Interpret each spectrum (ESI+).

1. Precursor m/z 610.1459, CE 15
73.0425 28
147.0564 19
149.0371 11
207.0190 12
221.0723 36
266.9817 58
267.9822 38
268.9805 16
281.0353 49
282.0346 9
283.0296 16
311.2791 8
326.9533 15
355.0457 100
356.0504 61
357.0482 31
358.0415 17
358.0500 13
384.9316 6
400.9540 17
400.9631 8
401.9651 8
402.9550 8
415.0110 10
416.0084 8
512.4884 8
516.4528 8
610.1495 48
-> Ranked ion formulas (unconfirmed): C30H29NO11P+ (95% of fragment height). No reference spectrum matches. RT 170 s.

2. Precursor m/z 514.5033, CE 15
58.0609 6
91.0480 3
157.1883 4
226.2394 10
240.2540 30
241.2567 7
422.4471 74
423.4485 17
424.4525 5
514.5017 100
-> No confident formula. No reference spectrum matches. RT 171 s.

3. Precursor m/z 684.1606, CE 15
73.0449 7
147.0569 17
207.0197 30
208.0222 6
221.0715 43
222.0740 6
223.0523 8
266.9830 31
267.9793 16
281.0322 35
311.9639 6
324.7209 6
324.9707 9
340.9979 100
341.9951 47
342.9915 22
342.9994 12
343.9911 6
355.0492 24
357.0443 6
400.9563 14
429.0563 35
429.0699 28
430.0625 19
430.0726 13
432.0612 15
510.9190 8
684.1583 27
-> Ranked ion formulas (unconfirmed): C36H31NO11P+ (97% of fragment height). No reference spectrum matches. RT 172 s.

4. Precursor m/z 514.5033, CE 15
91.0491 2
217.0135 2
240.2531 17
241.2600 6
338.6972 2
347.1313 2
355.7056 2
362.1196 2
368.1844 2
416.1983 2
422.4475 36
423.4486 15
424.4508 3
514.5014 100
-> No confident formula. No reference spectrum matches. RT 172 s.

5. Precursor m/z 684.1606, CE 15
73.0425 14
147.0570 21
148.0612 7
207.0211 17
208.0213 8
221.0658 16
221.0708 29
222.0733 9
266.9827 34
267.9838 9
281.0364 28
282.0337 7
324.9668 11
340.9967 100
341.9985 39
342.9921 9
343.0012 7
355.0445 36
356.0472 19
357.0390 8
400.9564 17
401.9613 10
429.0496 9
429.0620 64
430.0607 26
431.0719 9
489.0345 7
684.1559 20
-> Ranked ion formulas (unconfirmed): C36H31NO11P+ (96% of fragment height). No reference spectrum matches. RT 172 s.

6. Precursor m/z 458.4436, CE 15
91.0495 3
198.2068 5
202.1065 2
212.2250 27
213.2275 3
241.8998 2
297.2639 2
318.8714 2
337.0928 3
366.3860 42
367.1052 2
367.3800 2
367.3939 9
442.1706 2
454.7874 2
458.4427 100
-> Ranked ion formulas (unconfirmed): C30H56N3+ (45% of fragment height). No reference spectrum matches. RT 176 s.

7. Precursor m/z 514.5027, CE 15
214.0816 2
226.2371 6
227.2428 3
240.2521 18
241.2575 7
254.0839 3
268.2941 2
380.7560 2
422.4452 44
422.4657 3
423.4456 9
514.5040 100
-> No confident formula. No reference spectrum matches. RT 181 s.

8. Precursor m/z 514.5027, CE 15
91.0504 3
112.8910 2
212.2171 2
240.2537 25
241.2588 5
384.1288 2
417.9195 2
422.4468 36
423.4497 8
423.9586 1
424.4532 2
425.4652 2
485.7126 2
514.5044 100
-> No confident formula. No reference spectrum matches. RT 182 s.

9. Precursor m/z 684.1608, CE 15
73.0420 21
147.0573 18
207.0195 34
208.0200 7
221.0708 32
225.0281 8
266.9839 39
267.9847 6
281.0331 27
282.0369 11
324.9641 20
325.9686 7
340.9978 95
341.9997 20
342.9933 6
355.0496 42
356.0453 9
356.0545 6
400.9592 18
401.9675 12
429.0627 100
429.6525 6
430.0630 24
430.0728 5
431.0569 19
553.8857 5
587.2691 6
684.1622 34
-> Ranked ion formulas (unconfirmed): C36H31NO11P+ (95% of fragment height). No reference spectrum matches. RT 182 s.

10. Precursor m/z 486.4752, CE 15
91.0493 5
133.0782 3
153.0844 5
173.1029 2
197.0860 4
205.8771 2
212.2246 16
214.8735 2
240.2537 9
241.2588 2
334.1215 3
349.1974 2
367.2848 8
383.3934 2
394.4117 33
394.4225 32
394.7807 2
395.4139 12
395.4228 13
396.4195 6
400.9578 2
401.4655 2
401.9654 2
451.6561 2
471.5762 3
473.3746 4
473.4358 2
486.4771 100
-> Ranked ion formulas (unconfirmed): C32H60N3+ (42% of fragment height). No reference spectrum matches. RT 186 s.

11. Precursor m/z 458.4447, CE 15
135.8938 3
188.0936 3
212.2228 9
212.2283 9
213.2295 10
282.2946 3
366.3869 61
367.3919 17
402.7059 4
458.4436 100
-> Ranked ion formulas (unconfirmed): C30H56N3+ (53% of fragment height). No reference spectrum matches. RT 186 s.

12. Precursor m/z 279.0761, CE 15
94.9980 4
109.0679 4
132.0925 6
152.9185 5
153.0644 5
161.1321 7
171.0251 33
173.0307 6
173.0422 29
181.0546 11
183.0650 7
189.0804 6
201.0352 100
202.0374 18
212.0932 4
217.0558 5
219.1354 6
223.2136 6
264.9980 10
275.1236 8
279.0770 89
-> Ranked ion formulas (unconfirmed): C13H15N2O3S+ (73% of fragment height). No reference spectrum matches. RT 189 s.

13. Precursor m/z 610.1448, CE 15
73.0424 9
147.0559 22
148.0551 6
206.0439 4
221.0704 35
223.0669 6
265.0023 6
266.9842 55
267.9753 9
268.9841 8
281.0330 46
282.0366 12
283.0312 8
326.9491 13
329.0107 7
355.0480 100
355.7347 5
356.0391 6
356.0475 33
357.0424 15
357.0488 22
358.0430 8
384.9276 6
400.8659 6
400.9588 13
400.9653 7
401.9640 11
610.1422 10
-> Ranked ion formulas (unconfirmed): C30H29NO11P+ (94% of fragment height). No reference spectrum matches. RT 192 s.

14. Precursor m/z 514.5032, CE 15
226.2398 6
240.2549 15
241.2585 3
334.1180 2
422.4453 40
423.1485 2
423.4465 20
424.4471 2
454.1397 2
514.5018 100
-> No confident formula. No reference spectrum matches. RT 193 s.

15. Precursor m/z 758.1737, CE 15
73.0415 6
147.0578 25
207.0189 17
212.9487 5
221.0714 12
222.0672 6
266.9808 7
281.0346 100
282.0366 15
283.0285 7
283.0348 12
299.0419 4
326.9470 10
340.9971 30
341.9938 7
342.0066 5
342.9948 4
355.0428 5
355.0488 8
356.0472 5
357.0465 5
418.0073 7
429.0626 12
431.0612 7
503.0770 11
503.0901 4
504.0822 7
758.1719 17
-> Ranked ion formulas (unconfirmed): C31H37NO19P+ (97% of fragment height). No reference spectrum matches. RT 193 s.

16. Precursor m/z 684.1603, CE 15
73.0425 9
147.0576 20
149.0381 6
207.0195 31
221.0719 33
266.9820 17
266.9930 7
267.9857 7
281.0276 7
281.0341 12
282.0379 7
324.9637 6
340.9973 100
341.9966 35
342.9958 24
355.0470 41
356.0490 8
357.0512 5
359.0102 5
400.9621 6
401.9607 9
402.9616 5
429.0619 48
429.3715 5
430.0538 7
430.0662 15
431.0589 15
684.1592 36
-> Ranked ion formulas (unconfirmed): C36H31NO11P+ (97% of fragment height). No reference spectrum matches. RT 193 s.

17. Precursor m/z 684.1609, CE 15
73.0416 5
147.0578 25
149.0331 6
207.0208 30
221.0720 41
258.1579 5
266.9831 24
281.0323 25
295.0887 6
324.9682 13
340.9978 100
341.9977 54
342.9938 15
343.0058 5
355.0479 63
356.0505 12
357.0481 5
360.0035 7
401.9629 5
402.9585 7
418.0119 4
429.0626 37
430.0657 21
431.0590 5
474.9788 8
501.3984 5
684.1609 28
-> Ranked ion formulas (unconfirmed): C36H31NO11P+ (97% of fragment height). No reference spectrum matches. RT 204 s.

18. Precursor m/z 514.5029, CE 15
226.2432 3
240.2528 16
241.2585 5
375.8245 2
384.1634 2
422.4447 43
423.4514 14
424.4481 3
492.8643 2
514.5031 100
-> No confident formula. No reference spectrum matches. RT 204 s.

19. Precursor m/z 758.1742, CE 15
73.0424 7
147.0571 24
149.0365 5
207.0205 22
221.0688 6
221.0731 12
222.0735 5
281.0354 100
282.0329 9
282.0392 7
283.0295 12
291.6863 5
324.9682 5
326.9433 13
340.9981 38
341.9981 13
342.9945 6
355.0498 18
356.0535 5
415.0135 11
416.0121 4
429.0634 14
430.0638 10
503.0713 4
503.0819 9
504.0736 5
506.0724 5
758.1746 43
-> Ranked ion formulas (unconfirmed): C42H33NO11P+ (96% of fragment height). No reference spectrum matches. RT 204 s.

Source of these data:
MS platform: Waters SYNAPT G2-S
